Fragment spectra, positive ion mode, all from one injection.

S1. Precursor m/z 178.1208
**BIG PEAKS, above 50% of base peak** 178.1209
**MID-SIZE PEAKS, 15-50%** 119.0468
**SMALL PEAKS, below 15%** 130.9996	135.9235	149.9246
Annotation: The ion is C11H16NO+. This scan alone may not settle the call. RT = 8.4 min

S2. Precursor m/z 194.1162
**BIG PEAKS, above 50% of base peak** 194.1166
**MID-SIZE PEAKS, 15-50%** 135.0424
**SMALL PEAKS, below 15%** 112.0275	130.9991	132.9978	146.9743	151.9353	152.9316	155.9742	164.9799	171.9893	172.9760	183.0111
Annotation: Best ion formula, uncertain: C11H16NO2+. This scan alone may not settle the call. RT = 8.4 min

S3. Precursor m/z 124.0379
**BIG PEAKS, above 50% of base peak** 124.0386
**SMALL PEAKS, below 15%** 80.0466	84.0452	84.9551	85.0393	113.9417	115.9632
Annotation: The ion is C6H6NO2+. This scan alone may not settle the call. RT = 8.5 min

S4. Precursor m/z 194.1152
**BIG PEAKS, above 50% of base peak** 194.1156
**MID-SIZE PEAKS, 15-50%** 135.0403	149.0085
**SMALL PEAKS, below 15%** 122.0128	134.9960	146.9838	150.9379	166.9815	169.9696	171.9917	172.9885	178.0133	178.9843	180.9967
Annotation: Best ion formula, uncertain: C11H16NO2+. This scan alone may not settle the call. RT = 8.5 min

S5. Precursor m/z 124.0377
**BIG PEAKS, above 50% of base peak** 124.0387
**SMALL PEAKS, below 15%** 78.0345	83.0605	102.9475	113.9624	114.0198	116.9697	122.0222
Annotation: Reads as inorganic or metal-containing ion. This scan alone may not settle the call. Estimated probability 0.59. RT = 8.5 min

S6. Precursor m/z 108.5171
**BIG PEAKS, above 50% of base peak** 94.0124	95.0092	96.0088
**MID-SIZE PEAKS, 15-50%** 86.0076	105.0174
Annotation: No confident formula. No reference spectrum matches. RT = 8.6 min

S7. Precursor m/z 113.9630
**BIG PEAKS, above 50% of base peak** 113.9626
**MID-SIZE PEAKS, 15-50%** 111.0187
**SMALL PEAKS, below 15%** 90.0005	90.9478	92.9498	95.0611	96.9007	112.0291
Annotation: Reads as iron adduct ion (FeC2H4NO+). This scan alone may not settle the call. Estimated probability 0.90. RT = 8.6 min

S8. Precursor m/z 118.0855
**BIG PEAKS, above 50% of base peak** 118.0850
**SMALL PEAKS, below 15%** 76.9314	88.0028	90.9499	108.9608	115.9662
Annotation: Best ion formula, uncertain: C5H12NO2+. RT = 8.7 min

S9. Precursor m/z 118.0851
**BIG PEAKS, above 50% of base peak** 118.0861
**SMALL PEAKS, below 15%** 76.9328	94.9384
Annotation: The ion is C5H12NO2+. This scan alone may not settle the call. RT = 8.7 min

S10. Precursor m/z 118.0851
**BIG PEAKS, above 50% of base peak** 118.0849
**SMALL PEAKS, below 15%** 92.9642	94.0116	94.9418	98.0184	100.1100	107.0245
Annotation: Best ion formula, uncertain: C5H12NO2+. This scan alone may not settle the call. RT = 8.7 min

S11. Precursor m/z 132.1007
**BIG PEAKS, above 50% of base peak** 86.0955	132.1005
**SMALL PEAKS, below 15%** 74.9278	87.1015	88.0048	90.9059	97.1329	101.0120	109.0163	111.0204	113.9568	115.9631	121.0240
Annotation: Ion C6H14NO2+, likely [M+H]+ of C6H13NO2; structure open. RT = 8.9 min

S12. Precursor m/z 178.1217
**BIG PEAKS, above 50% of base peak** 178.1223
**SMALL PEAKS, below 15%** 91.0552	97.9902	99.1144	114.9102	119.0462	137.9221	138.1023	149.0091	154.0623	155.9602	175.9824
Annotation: The ion is C11H16NO+. This scan alone may not settle the call. RT = 8.9 min

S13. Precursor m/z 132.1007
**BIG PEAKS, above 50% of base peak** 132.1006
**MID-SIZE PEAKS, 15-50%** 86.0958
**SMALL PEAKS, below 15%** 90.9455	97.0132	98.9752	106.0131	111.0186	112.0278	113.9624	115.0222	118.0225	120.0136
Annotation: Best ion formula, uncertain: C6H14NO2+. RT = 8.9 min

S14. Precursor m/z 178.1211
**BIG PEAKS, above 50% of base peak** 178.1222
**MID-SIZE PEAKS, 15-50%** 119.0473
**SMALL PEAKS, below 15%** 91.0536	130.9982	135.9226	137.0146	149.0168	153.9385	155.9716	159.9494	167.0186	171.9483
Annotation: The ion is C11H16NO+. This scan alone may not settle the call. RT = 8.9 min

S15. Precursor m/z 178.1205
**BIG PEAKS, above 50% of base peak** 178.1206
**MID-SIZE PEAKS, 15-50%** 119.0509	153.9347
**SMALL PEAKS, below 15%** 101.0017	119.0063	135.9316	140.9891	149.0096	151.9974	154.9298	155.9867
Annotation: The ion is C11H16NO+. This scan alone may not settle the call. RT = 8.9 min

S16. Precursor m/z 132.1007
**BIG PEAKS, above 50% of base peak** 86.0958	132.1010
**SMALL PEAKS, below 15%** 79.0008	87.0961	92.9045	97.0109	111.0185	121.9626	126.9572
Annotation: [M+H]+ of C6H13NO2; a weak lead is Leucine, CC(C)CC(N)C(=O)O or something close to it. This scan alone may not settle the call. Estimated probability 0.57. RT = 8.9 min.
Candidates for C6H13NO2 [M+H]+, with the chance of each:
Leucine, CC(C)CC(N)C(=O)O: 57%
Isoleucine, CCC(C)C(N)C(=O)O: 5%
something else: 38%
Peak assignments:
86.0958 C5H12N+ loss of CH2O2
132.1010 precursor

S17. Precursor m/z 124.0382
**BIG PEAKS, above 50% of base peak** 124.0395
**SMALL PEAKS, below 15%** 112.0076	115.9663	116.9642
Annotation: The ion is C6H6NO2+. This scan alone may not settle the call. RT = 9.0 min

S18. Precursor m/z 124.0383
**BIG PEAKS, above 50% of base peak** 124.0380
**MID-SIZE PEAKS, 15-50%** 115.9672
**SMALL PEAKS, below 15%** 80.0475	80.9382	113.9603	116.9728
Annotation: The ion is C6H6NO2+. This scan alone may not settle the call. RT = 9.1 min

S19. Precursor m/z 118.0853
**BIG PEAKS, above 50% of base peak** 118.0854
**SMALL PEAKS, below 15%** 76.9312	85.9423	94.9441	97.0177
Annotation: Best ion formula, uncertain: C5H12NO2+. RT = 9.3 min

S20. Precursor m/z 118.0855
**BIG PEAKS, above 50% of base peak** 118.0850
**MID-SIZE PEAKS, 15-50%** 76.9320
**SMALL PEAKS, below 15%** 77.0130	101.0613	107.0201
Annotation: Best ion formula, uncertain: C5H12NO2+. RT = 9.3 min

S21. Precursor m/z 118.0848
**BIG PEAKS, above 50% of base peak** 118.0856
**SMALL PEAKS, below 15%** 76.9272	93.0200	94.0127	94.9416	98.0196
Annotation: Best ion formula, uncertain: C5H12NO2+. This scan alone may not settle the call. RT = 9.3 min

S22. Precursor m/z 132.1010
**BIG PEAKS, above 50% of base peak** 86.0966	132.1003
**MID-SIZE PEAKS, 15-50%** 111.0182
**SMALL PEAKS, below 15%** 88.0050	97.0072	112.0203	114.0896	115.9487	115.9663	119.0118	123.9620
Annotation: [M+H]+ of C6H13NO2; a weak lead is Leucine, CC(C)CC(N)C(=O)O or something close to it. Likely class: Carboxylic acids and derivatives. This scan alone may not settle the call. Estimated probability 0.54. RT = 9.5 min.
Candidates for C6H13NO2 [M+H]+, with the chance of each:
Leucine, CC(C)CC(N)C(=O)O: 54%
Isoleucine, CCC(C)C(N)C(=O)O: 7%
something else: 39%
Peak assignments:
86.0966 C5H12N+ loss of CH2O2
114.0896 C6H12NO+ loss of H2O
132.1003 precursor

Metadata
Instrument: maXis
Run type: blank
Method: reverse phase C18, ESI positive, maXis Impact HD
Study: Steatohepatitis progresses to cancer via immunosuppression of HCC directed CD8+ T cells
